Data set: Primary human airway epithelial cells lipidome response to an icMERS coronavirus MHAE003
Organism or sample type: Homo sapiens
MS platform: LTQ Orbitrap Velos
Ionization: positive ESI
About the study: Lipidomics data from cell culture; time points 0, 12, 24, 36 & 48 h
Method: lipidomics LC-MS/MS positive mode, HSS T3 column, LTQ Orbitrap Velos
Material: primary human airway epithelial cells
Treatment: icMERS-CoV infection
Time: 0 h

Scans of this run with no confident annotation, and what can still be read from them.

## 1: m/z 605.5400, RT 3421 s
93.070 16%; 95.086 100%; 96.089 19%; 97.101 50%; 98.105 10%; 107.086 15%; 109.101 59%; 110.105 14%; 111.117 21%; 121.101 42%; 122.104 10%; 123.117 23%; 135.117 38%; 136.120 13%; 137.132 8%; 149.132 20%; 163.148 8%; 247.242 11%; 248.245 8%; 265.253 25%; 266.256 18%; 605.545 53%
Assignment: Candidate ion formulas, none certain: C39H74O2P+ 0.51; C41H69N2O+ 0.48. Top candidate: [M+H]+ of C39H73O2P. Small ions: 163.148 C12H19+, 149.132 C11H17+, 137.132 C10H17+, 135.117 C10H15+, 123.117 C9H15+, 121.101 C9H13+, 111.117 C8H15+, 109.101 C8H13+, 107.086 C8H11+, 97.101 C7H13+, 95.086 C7H11+, 93.070 C7H9+.

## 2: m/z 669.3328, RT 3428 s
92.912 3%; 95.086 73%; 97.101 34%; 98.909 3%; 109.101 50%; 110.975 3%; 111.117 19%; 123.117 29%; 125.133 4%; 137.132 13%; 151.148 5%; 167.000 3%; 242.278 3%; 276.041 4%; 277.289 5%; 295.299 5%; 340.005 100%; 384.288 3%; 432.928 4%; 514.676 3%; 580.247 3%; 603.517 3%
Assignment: Small ions: 137.132 C10H17+, 123.117 C9H15+, 111.117 C8H15+, 109.101 C8H13+, 97.101 C7H13+, 95.086 C7H11+.

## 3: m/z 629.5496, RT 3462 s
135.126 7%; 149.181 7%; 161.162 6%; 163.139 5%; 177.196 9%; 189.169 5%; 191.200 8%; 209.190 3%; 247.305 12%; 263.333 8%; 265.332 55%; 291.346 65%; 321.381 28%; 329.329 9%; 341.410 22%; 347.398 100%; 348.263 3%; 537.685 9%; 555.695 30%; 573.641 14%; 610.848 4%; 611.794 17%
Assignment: Best ion formula, uncertain: C41H73O4+. Much of the strong signal is not assigned to this ion.

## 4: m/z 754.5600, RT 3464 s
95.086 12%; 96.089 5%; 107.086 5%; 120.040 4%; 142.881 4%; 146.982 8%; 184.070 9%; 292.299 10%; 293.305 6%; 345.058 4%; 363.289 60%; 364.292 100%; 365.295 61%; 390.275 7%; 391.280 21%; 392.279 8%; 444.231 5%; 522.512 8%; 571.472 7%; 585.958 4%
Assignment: Small ions: 107.086 C8H11+, 95.086 C7H11+.

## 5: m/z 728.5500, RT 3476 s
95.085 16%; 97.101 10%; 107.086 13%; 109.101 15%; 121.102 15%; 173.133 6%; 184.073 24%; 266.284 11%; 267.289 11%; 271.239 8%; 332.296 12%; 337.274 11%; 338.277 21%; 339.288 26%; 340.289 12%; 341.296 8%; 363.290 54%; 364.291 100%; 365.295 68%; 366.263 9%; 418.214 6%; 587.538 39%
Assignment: Small ions: 173.133 C13H17+, 121.102 C9H13+, 109.101 C8H13+, 107.086 C8H11+, 97.101 C7H13+, 95.085 C7H11+.

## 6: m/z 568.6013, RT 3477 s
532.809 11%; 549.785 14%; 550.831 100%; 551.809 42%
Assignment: Best ion formula, uncertain: C37H78NO2+.

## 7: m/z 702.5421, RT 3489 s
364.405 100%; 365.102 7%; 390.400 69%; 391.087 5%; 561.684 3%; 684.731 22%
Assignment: Composition C39H77NO7P+; not identified further. Likely class: Glycerophospholipids. A better scan would help confirm this.

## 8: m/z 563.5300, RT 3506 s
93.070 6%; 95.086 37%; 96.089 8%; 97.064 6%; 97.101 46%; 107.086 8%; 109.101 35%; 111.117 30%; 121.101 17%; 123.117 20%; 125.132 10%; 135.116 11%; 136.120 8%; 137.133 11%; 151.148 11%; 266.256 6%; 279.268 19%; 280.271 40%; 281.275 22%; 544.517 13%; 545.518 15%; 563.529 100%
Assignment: Neutral losses: H2O to 545.518. Small ions: 151.148 C11H19+, 137.133 C10H17+, 125.132 C9H17+, 123.117 C9H15+, 121.101 C9H13+, 111.117 C8H15+, 109.101 C8H13+, 107.086 C8H11+, 97.101 C7H13+, 95.086 C7H11+, 93.070 C7H9+.

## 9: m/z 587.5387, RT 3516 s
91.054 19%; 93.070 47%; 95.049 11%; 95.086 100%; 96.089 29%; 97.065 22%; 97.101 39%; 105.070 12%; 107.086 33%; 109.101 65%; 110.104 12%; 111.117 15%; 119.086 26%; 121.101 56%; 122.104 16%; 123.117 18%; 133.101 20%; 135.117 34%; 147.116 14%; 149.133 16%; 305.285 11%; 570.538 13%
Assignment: Best ion formula, uncertain: C39H71O3+.
Peaks: m/z 91.054 C7H7+; m/z 93.070 C7H9+; m/z 95.049 C6H7O+; m/z 95.086 C7H11+; m/z 97.065 C6H9O+; m/z 97.101 C7H13+; m/z 105.070 C8H9+; m/z 107.086 C8H11+; m/z 109.101 C8H13+; m/z 111.117 C8H15+; m/z 119.086 C9H11+; m/z 121.101 C9H13+; m/z 123.117 C9H15+; m/z 133.101 C10H13+; m/z 135.117 C10H15+; m/z 147.116 C11H15+; m/z 149.133 C11H17+; m/z 305.285 C21H37O+

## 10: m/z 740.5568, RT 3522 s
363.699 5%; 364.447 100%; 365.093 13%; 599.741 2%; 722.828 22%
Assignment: Best ion formula, uncertain: C42H79NO7P+. Much of the strong signal is not assigned to this ion.

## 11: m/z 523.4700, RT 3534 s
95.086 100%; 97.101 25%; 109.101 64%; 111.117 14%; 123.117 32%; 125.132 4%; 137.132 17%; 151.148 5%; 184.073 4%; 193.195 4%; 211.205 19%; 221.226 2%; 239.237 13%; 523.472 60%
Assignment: Best ion formula, uncertain: C33H63O4+.
Peaks: m/z 95.086 C7H11+; m/z 97.101 C7H13+; m/z 109.101 C8H13+; m/z 111.117 C8H15+; m/z 123.117 C9H15+; m/z 137.132 C10H17+; m/z 151.148 C11H19+; m/z 193.195 C14H25+; m/z 211.205 C14H27O+; m/z 239.237 C16H31O+; m/z 523.472 precursor

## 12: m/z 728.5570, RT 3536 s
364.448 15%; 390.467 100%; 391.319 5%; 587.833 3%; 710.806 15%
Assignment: Best ion formula, uncertain: C41H79NO7P+. Much of the strong signal is not assigned to this ion.

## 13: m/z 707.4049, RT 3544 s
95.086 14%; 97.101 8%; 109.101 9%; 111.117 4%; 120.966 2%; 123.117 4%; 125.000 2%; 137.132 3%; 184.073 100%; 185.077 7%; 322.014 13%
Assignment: Small ions: 109.101 C8H13+, 97.101 C7H13+, 95.086 C7H11+.

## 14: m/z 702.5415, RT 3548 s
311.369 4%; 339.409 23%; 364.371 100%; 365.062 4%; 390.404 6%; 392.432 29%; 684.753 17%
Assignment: Ion C39H77NO7P+, likely [M+H-H2O]+ of C39H78NO8P; structure open. A better scan would help confirm this.
Peaks: m/z 311.369 C22H47+

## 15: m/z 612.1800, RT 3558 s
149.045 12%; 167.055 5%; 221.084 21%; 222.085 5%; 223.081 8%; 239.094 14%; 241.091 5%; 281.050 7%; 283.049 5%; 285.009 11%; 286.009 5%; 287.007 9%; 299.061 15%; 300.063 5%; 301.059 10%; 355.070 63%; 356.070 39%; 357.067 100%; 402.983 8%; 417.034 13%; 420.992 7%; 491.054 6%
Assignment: Reads as siloxane background ion. A better scan would help confirm this.
